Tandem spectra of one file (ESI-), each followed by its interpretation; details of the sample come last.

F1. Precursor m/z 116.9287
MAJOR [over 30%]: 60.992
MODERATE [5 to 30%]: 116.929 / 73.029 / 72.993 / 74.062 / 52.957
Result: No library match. No confident formula. The spectrum may be mixed. RT 8 s. CE 40.

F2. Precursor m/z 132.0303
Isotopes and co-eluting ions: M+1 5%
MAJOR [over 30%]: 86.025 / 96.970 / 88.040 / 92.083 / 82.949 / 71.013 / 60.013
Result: The ion is C4H6NO4-. Some main peaks are unassigned, so the spectrum may be mixed. RT 14 s. CE 40.

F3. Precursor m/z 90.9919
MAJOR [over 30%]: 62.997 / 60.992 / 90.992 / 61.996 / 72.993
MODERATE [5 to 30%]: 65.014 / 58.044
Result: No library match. No confident formula. Mass differences fit CO to 62.997. The spectrum may be mixed. RT 26 s. CE 40.

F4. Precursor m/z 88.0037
MAJOR [over 30%]: 60.992 [CHO3- (HCN lost)]
MINOR [up to 5%]: 78.879 / 88.004 [precursor] / 68.962
Result: Tentative composition C2H2NO3-. RT 26 s. CE 40.
Candidates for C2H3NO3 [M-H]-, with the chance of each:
  Oxamic acid, NC(=O)C(=O)O (0.41)
  something else (0.59)

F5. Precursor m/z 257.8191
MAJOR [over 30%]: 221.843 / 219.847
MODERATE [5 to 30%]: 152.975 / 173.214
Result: Reads as inorganic or metal-containing ion. RT 28 s. CE 40.

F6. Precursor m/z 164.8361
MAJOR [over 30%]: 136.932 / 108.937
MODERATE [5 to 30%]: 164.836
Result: Reads as inorganic or metal-containing ion. The spectrum may be mixed. RT 35 s. CE 40.

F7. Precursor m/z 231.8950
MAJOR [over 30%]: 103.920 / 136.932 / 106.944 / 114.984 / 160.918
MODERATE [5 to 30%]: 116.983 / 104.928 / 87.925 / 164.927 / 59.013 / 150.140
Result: Reads as inorganic or metal-containing ion. The spectrum may be mixed. RT 35 s. CE 40.

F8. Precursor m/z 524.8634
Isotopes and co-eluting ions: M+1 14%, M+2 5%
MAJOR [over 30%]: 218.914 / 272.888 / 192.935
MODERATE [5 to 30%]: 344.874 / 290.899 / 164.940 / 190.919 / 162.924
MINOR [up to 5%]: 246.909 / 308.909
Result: Reads as inorganic or metal-containing ion. RT 37 s. CE 40.

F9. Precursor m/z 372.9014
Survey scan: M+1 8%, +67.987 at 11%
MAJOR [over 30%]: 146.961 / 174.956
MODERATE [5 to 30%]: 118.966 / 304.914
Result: Reads as inorganic or metal-containing ion. RT 37 s. CE 40.

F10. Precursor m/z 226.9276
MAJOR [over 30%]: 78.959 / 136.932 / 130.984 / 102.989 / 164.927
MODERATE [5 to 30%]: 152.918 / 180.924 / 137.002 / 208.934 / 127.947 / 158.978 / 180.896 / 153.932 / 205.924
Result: Reads as inorganic or metal-containing ion. RT 37 s. CE 40.

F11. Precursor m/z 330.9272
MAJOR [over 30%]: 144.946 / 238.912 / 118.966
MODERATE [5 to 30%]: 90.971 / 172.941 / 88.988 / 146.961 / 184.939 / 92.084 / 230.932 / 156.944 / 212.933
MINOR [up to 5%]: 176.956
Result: Reads as inorganic or metal-containing ion. RT 37 s. CE 40.

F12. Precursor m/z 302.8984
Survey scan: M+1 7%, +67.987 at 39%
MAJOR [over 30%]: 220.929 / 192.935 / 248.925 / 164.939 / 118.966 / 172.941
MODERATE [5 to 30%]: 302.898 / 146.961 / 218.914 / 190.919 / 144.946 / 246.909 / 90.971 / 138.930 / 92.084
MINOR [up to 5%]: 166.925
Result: Reads as inorganic or metal-containing ion. RT 37 s. CE 40.

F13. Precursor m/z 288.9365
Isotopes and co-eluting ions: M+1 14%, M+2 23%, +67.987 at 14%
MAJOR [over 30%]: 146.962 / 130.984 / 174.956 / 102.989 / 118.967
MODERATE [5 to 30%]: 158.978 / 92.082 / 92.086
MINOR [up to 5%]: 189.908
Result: Reads as inorganic or metal-containing ion. RT 37 s. CE 40.

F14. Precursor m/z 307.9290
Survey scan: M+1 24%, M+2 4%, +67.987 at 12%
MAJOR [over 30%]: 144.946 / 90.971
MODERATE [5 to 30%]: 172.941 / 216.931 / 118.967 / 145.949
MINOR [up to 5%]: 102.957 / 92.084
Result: Reads as inorganic or metal-containing ion. RT 37 s. CE 40.

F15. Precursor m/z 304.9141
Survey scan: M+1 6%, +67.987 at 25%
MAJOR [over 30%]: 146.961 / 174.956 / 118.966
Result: Reads as inorganic or metal-containing ion. RT 38 s. CE 40.

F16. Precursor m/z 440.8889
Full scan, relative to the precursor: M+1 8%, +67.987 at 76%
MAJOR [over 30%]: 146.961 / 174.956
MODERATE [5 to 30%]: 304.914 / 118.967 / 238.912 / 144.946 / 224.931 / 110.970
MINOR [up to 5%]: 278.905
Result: Reads as inorganic or metal-containing ion. RT 38 s. CE 40.

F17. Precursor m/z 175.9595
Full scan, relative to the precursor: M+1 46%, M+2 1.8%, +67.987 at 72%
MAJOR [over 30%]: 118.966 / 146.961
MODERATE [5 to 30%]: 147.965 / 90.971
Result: Reads as inorganic or metal-containing ion. RT 38 s. CE 40.

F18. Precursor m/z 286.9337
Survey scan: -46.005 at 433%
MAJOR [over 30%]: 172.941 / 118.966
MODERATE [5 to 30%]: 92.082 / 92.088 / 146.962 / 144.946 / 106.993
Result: Reads as inorganic or metal-containing ion. RT 39 s. CE 40.

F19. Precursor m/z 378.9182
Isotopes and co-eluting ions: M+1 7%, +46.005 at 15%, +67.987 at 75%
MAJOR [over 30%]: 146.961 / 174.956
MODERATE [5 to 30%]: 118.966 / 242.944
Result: Reads as inorganic or metal-containing ion. RT 39 s. CE 40.

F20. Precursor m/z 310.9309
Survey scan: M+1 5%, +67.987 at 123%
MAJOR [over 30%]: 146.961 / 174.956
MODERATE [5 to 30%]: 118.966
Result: Reads as inorganic or metal-containing ion. RT 39 s. CE 40.

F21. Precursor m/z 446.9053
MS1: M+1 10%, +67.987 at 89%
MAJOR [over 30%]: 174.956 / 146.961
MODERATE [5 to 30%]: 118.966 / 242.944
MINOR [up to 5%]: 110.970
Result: Reads as inorganic or metal-containing ion. RT 39 s. CE 40.

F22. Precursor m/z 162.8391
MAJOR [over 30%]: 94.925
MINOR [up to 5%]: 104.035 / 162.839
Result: Reads as inorganic or metal-containing ion. The spectrum may be mixed. RT 43 s. CE 40.

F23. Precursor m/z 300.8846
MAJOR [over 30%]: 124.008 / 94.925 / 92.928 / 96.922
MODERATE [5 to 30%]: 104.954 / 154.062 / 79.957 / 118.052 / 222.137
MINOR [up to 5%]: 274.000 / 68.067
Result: Reads as inorganic or metal-containing ion. RT 43 s. CE 40.

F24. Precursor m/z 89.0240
MAJOR [over 30%]: 60.992 [CHO3- (C2H4 lost)]
MODERATE [5 to 30%]: 59.013 [C2H3O2- (CH2O lost)] / 71.013 [C3H3O2- (H2O lost)]
MINOR [up to 5%]: 89.024 [precursor]
Result: [M-H]- of C3H6O3; probably Dihydroxyacetone, O=C(CO)CO or a near isomer. The spectrum may be mixed. RT 43 s. CE 40.
Candidates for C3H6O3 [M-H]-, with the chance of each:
  Dihydroxyacetone, O=C(CO)CO (0.26)
  Lactic acid, CC(O)C(=O)O (0.15)
  3-hydroxypropionic acid, O=C(O)CCO (0.07)
  something else (0.52)

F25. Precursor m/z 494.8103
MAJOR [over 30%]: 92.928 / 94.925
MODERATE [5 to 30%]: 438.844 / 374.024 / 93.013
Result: Reads as inorganic or metal-containing ion. RT 44 s. CE 40.

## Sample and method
Source: Canis lupus familiaris
Mass spectrometer: Thermo Q Exactive Orbitrap
Preparation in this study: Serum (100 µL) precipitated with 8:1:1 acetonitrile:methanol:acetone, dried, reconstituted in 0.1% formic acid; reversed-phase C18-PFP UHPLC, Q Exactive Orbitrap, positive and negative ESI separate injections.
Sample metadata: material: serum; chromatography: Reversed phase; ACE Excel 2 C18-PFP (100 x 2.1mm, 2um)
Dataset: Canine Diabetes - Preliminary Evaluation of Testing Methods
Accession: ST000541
